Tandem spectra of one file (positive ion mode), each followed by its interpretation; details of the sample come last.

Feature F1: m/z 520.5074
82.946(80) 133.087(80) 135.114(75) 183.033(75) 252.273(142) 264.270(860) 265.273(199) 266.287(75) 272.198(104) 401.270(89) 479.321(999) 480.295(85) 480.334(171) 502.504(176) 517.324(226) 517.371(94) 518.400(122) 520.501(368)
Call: Ion formula C34H66NO2+; adduct and structure open. This scan alone may not settle the call. Some main peaks are unassigned, so the spectrum may be mixed. Elutes at 595 s.

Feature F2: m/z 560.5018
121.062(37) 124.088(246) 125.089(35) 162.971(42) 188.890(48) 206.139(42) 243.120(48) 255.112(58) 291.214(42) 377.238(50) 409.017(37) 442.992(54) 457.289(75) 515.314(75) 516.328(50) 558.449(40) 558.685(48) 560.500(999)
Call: Best ion formula, uncertain: C36H66NO3+. This scan alone may not settle the call. Elutes at 595 s.

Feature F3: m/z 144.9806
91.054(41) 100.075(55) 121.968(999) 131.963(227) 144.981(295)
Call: Best ion formula, uncertain: C2H7ClO3P+. This scan alone may not settle the call. Some main peaks are unassigned, so the spectrum may be mixed. Elutes at 595 s.

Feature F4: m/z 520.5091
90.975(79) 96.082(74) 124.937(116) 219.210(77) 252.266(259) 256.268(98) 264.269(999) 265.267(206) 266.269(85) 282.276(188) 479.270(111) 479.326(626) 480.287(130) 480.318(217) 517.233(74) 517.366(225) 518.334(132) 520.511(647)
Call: Ion formula C34H66NO2+; adduct and structure open. Some main peaks are unassigned, so the spectrum may be mixed. Elutes at 595 s.

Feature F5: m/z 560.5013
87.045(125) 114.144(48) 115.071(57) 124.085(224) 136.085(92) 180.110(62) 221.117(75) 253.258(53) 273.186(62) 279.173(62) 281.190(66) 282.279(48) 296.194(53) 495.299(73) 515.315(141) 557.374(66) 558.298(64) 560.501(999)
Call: Ion formula C36H66NO3+; adduct and structure open. This scan alone may not settle the call. Elutes at 596 s.

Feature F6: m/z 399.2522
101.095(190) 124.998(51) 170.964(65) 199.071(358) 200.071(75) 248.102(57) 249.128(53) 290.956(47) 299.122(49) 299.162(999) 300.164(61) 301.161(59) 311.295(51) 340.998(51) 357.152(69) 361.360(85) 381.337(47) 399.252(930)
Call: Tentatively Tri(butoxyethyl)phosphate, CCCCOCCOP(=O)(OCCOCCCC)OCCOCCCC (C18H39O7P, [M+H]+). Likely class: Organic phosphoric acids and derivatives. Confidence 0.58. Elutes at 597 s.
Chance of each structure for C18H39O7P [M+H]+: Tri(butoxyethyl)phosphate, CCCCOCCOP(=O)(OCCOCCCC)OCCOCCCC (65%) | tris[1-(2-methylpropoxy)ethyl] phosphate, CC(C)COC(C)OP(=O)(OC(C)OCC(C)C)OC(C)OCC(C)C (9%) | something else (26%)
Peak assignments: 299.162 = C12H28O6P+ | 399.252 = precursor

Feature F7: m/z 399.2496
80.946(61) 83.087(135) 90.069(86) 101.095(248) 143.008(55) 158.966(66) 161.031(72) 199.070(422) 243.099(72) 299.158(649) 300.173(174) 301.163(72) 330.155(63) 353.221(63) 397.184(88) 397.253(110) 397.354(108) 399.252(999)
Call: Best ion formula, uncertain: C18H40O7P+. This scan alone may not settle the call. Elutes at 598 s.

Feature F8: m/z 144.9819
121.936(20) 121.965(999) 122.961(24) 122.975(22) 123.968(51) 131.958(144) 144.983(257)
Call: Likely inorganic or metal-containing ion. Confidence 0.80. Elutes at 599 s.

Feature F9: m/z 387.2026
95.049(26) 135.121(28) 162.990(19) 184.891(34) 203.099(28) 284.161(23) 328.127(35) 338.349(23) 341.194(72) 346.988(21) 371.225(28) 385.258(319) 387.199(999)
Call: Neutral losses: C3H9N to 328.127. Fragments with one fitting formula: 95.049 C6H7O+. Elutes at 599 s.

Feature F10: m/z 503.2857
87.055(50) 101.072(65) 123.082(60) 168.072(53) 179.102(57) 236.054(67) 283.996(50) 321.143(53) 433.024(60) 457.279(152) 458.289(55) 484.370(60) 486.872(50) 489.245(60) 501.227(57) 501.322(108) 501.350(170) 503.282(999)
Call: Neutral losses: CH2O2 to 457.279. Fragments with one fitting formula: 101.072 C4H9N2O+, 87.055 C3H7N2O+. Elutes at 601 s.

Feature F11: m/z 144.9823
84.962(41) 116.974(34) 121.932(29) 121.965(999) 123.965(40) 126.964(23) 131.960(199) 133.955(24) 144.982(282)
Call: Likely inorganic or metal-containing ion. Confidence 0.80. Elutes at 604 s.

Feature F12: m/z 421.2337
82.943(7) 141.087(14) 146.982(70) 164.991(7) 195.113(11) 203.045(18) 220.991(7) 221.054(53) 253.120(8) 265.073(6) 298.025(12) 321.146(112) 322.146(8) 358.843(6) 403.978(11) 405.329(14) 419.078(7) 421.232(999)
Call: Ion formula C18H39NaO7P+; adduct and structure open. This scan alone may not settle the call. Elutes at 605 s.

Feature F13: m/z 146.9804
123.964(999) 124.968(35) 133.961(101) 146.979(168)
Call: Likely inorganic or metal-containing ion. Confidence 0.80. Elutes at 606 s.

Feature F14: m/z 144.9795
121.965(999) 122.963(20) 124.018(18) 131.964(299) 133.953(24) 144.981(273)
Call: Likely inorganic or metal-containing ion. This scan alone may not settle the call. Confidence 0.61. Elutes at 610 s.

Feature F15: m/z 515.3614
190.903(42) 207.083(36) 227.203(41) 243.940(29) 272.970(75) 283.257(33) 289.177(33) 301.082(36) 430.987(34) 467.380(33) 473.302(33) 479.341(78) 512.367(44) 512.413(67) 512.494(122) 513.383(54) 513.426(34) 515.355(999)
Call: Best ion formula, uncertain: C28H51O8+. This scan alone may not settle the call. Elutes at 611 s.

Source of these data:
Species: Homo sapiens
Mass spectrometer: maXis
Preparation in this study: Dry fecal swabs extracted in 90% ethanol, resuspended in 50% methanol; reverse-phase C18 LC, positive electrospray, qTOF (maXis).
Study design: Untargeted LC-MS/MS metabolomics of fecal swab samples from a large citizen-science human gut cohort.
Clinical group: unhealthy (not otherwise specified)
Extract: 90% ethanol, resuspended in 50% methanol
Material: feces
Project: AmericanGut3K dataset
Keywords: Fecal
MassIVE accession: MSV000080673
